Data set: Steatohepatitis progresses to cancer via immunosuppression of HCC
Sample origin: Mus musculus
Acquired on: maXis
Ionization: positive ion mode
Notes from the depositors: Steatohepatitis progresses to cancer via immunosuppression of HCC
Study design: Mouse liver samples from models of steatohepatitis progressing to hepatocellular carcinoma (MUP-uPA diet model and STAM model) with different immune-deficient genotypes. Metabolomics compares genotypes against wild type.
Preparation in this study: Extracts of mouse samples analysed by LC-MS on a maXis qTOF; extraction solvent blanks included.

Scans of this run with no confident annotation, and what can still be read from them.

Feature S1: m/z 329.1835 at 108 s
abundant (over 50%): m/z 186.1248 [C8H16N3O2+], 214.1207 [C9H16N3O3+]
less abundant (15 to 50%): m/z 86.0964 [C5H12N+], 116.0715 [C5H10NO2+], 141.1042 [C7H13N2O+], 169.0988 [C8H13N2O2+], 215.1326 [C12H15N4+], 310.1298
low abundance (up to 15%): m/z 127.0874 [C6H11N2O+], 132.0816 [C9H10N+], 187.1263, 197.1305 [C10H17N2O2+], 200.1057, 215.1048 [C9H15N2O4+], 217.1206 [C9H17N2O4+], 243.1327 [C11H19N2O4+ (loss of C3H6N2O)], 319.1699, 327.2064
[M+H]+ of C14H24N4O5; a weak lead is Asn-Val-Pro, CC(C)C(NC(=O)C(N)CC(N)=O)C(=O)N1CCCC1C(=O)O or something close to it. Confidence 0.50.
Structure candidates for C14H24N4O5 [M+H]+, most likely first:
0.43 Asn-Val-Pro, CC(C)C(NC(=O)C(N)CC(N)=O)C(=O)N1CCCC1C(=O)O
0.57 other

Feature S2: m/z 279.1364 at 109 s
abundant (over 50%): m/z 136.0766 [C8H10NO+], 279.1355 [C14H19N2O4+ precursor]
less abundant (15 to 50%): m/z 86.0968 [C5H12N+], 116.0717 [C5H10NO2+]
low abundance (up to 15%): m/z 84.0428, 91.0555 [C7H7+], 120.0809 [C8H10N+], 123.0802 [C8H11O+], 137.0813, 157.1368, 166.0876 [C9H12NO2+], 200.0706 [C12H10NO2+ (loss of C2H9NO2)], 205.0976 [C11H13N2O2+ (loss of C3H6O2)], 234.1196, 260.1534, 262.1133, 263.1088, 269.1261
[M+H]+ of C14H18N2O4; a weak lead is tyrosyl-proline, NC(Cc1ccc(O)cc1)C(=O)N1CCCC1C(=O)O or something close to it. Confidence 0.65.
Structure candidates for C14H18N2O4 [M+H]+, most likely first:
0.22 tyrosyl-proline, NC(Cc1ccc(O)cc1)C(=O)N1CCCC1C(=O)O
0.78 other

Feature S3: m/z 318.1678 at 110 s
abundant (over 50%): m/z 86.0959 [C5H12N+], 132.1039 [C6H14NO2+], 159.0784 [C6H11N2O3+], 187.0732 [C7H11N2O4+]
less abundant (15 to 50%): m/z 116.0709 [C5H10NO2+], 141.0661 [C6H9N2O2+], 143.1185 [C7H15N2O+], 158.0938 [C6H12N3O2+], 171.1155 [C8H15N2O2+], 173.1299 [C8H17N2O2+], 186.0909 [C12H12NO+], 187.1090 [C8H15N2O3+], 189.0879 [C7H13N2O4+], 197.1313 [C10H17N2O2+], 201.1257 [C9H17N2O3+], 300.1581 [C13H22N3O5+ (loss of H2O)], 316.1883, 318.1635
C13H24N3O6+; most likely C13H23N3O6 as [M+H]+. No structure assigned. This scan alone may not settle the call. Confidence 0.91.

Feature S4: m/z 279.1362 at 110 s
abundant (over 50%): m/z 136.0760 [C8H10NO+], 279.1352 [C14H19N2O4+ precursor]
less abundant (15 to 50%): m/z 116.0708 [C5H10NO2+]
low abundance (up to 15%): m/z 86.0964 [C5H12N+], 87.0564 [C3H7N2O+], 91.0534 [C7H7+], 117.0730, 119.0514 [C8H7O+], 120.0811 [C8H10N+], 130.0860 [C6H12NO2+], 137.0799, 148.0809, 177.1031 [C10H13N2O+], 200.0687, 201.0776, 242.1419, 246.0752, 260.0540
C14H19N2O4+; most likely C14H18N2O4 as [M+H]+. No structure assigned. Confidence 0.83.
Structure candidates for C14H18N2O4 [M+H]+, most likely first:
0.15 tyrosyl-proline, NC(Cc1ccc(O)cc1)C(=O)N1CCCC1C(=O)O
0.85 other

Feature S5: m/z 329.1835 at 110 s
abundant (over 50%): m/z 186.1249 [C8H16N3O2+], 214.1203 [C9H16N3O3+]
less abundant (15 to 50%): m/z 86.0954 [C5H12N+], 116.0705 [C5H10NO2+], 169.0996 [C8H13N2O2+], 243.1339 [C11H19N2O4+ (loss of C3H6N2O)], 310.1272, 329.1823 [C14H25N4O5+ precursor]
low abundance (up to 15%): m/z 114.0547 [C5H8NO2+], 141.1010 [C7H13N2O+], 187.1314, 200.1072 [C13H14NO+], 201.0911, 213.1630 [C11H21N2O2+], 215.1408 [C10H19N2O3+], 217.1206 [C9H17N2O4+], 313.1841, 327.1578
C14H25N4O5+; most likely C14H24N4O5 as [M+H]+. No structure assigned. Confidence 0.75.
Structure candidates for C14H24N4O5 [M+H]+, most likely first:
0.19 Asn-Val-Pro, CC(C)C(NC(=O)C(N)CC(N)=O)C(=O)N1CCCC1C(=O)O
0.81 other

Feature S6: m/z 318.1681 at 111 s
abundant (over 50%): m/z 86.0959 [C5H12N+], 116.0709 [C5H10NO2+], 132.1020 [C6H14NO2+], 159.0772 [C6H11N2O3+], 187.0747, 318.1660 [C13H24N3O6+ precursor]
less abundant (15 to 50%): m/z 102.0550 [C4H8NO2+], 141.0668 [C6H9N2O2+], 158.0935 [C6H12N3O2+], 173.1265, 186.0867 [C7H12N3O3+], 189.0885 [C7H13N2O4+], 189.1243 [C8H17N2O3+], 201.1257 [C9H17N2O3+], 203.1086, 254.1561, 300.1554 [C13H22N3O5+ (loss of H2O)], 316.1888
C13H24N3O6+; most likely C13H23N3O6 as [M+H]+. No structure assigned. This scan alone may not settle the call. Confidence 0.91.

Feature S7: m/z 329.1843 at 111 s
abundant (over 50%): m/z 116.0716 [C5H10NO2+], 186.1257 [C8H16N3O2+], 214.1217
less abundant (15 to 50%): m/z 86.0964 [C5H12N+], 127.0857 [C6H11N2O+], 141.1023 [C7H13N2O+], 169.1011, 185.1671 [C10H21N2O+], 187.1075 [C8H15N2O3+], 197.1297 [C10H17N2O2+], 201.0898, 213.1634, 215.1052 [C9H15N2O4+], 215.1388 [C10H19N2O3+], 217.1196 [C9H17N2O4+], 243.1371 [C11H19N2O4+ (loss of C3H6N2O)], 310.1337, 329.1861 [C14H25N4O5+ precursor]
C14H25N4O5+; most likely C14H24N4O5 as [M+H]+. No structure assigned. Confidence 0.74.
Structure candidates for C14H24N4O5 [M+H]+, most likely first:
0.19 Asn-Val-Pro, CC(C)C(NC(=O)C(N)CC(N)=O)C(=O)N1CCCC1C(=O)O
0.81 other

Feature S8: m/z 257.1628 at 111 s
abundant (over 50%): m/z 198.1149 [C10H16NO3+ (loss of CH5N3)], 257.1630 [C11H21N4O3+ precursor]
less abundant (15 to 50%): m/z 86.0960 [C5H12N+]
low abundance (up to 15%): m/z 112.0478, 116.0721 [C5H10NO2+], 121.0839, 125.0703 [C6H9N2O+], 126.0570 [C6H8NO2+], 132.1023 [C6H14NO2+], 133.0354, 133.0905, 155.0800, 175.1249, 192.0781, 197.1372, 199.1177, 242.1512, 251.0420
C11H21N4O3+; most likely C11H20N4O3 as [M+H]+. No structure assigned. This scan alone may not settle the call. Confidence 0.76.

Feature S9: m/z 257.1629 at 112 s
abundant (over 50%): m/z 257.1617 [C11H21N4O3+ precursor]
less abundant (15 to 50%): m/z 86.0954 [C5H12N+], 198.1149 [C10H16NO3+ (loss of CH5N3)]
low abundance (up to 15%): m/z 84.0799 [C5H10N+], 110.0691, 112.0506 [C4H6N3O+], 116.0714 [C5H10NO2+], 133.0308 [C8H5O2+], 142.1012, 147.1146 [C6H15N2O2+], 175.1189 [C6H15N4O2+ (loss of C5H6O)], 187.1477, 192.0796, 199.1195, 207.1083, 233.0357, 238.0849, 239.1161
C11H21N4O3+; most likely C11H20N4O3 as [M+H]+. No structure assigned. Likely class: Carboxylic acids and derivatives. This scan alone may not settle the call. Confidence 0.85.
Structure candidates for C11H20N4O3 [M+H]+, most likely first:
0.10 N=C(N)NCCCCC(=O)N1CCCC1C(=O)O (in silico)
0.90 other

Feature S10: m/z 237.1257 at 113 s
abundant (over 50%): m/z 120.0817 [C8H10N+], 166.0880 [C9H12NO2+ (loss of C3H5NO)]
less abundant (15 to 50%): m/z 86.0965 [C5H12N+], 136.0788, 177.1055, 193.1680, 237.1262 [C12H17N2O3+ precursor]
low abundance (up to 15%): m/z 84.0829 [C5H10N+], 87.1047, 112.0864, 118.0654 [C8H8N+], 147.1157 [C11H15+ (loss of CH2N2O3)], 150.1126, 172.1200, 191.1147, 206.8349, 212.1405, 213.1484
C12H17N2O3+; most likely C12H16N2O3 as [M+H]+. No structure assigned. Confidence 0.83.
Structure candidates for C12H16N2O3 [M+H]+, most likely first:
0.32 Ala-phe, CC(N)C(=O)NC(Cc1ccccc1)C(=O)O
0.15 beta-Ala-Phe, NCCC(=O)NC(Cc1ccccc1)C(=O)O
0.04 2-(ethylcarbamoylamino)-3-phenylpropanoic acid, CCNC(=O)NC(Cc1ccccc1)C(=O)O
0.49 other

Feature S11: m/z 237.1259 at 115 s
abundant (over 50%): m/z 120.0808 [C8H10N+], 166.0863 [C9H12NO2+ (loss of C3H5NO)], 237.1248 [C12H17N2O3+ precursor]
less abundant (15 to 50%): m/z 86.0941, 167.0848
low abundance (up to 15%): m/z 116.0691, 121.0845, 149.0647, 158.0910, 163.0561, 183.0394, 186.0678, 196.0503, 202.1415, 206.1157, 219.1207, 220.1021, 229.1198
C12H17N2O3+; most likely C12H16N2O3 as [M+H]+. No structure assigned. Likely class: Carboxylic acids and derivatives. Confidence 0.87.
Structure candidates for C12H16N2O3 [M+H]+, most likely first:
0.22 Ala-phe, CC(N)C(=O)NC(Cc1ccccc1)C(=O)O
0.15 beta-Ala-Phe, NCCC(=O)NC(Cc1ccccc1)C(=O)O
0.63 other

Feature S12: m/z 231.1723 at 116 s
abundant (over 50%): m/z 86.0960 [C5H12N+], 231.1721 [C11H23N2O3+ precursor]
low abundance (up to 15%): m/z 87.0983, 116.0717 [C5H10NO2+], 117.0758, 132.1022 [C6H14NO2+ (loss of C5H9NO)], 184.0992, 185.1685, 212.0918, 214.1080
C11H23N2O3+; most likely C11H22N2O3 as [M+H]+. No structure assigned. This scan alone may not settle the call. Confidence 0.92.
Structure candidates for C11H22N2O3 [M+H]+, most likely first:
0.30 CCCCNCC(=O)NC(C(=O)O)C(C)C
0.03 H-Ile-Val-OH, CCC(C)C(N)C(=O)NC(C(=O)O)C(C)C
0.03 Valylleucine, CC(C)CC(NC(=O)C(N)C(C)C)C(=O)O
0.64 other

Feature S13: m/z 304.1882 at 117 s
abundant (over 50%): m/z 86.0973 [C5H12N+], 159.1137 [C7H15N2O2+], 173.0936 [C7H13N2O3+], 187.1093 [C8H15N2O3+], 213.1598 [C11H21N2O2+ (loss of C2H5NO3)], 302.2080, 304.1873 [C13H26N3O5+ precursor]
less abundant (15 to 50%): m/z 116.0717 [C5H10NO2+], 118.0855 [C5H12NO2+], 129.1038 [C6H13N2O+], 132.1050, 145.0999, 157.1022 [C12H13+], 185.1695, 188.1121, 192.0724, 203.1424, 233.1485 [C10H21N2O4+ (loss of C3H5NO)]
C13H26N3O5+; most likely C13H25N3O5 as [M+H]+. No structure assigned. Confidence 0.77.

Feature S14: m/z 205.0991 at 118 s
abundant (over 50%): m/z 178.0521, 188.0726 [C11H10NO2+ (loss of NH3)]
less abundant (15 to 50%): m/z 146.0618 [C9H8NO+ (loss of C2H5NO)], 205.0990 [C11H13N2O2+ precursor]
low abundance (up to 15%): m/z 118.0659 [C8H8N+ (loss of C3H5NO2)], 132.0452 [C8H6NO+ (loss of C3H7NO)], 132.0813 [C9H10N+ (loss of C2H3NO2)], 144.0820 [C10H10N+ (loss of CH3NO2)], 147.0661, 159.0919 [C10H11N2+ (loss of CH2O2)], 160.0402 [C9H6NO2+ (loss of C2H7N)], 170.0596, 189.0764
C11H13N2O2+; most likely C11H12N2O2 as [M+H]+. No structure assigned. Confidence 0.76.

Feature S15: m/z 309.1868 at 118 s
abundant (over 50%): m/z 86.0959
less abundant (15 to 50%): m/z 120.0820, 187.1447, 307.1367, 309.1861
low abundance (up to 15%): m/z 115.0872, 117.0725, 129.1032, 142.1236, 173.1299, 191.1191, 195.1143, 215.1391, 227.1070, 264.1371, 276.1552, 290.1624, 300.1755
Small ions: 115.0872 C5H11N2O+, 86.0959 C5H12N+. Commonly read as 86.0959 (leucine or isoleucine immonium), though other structures fit.
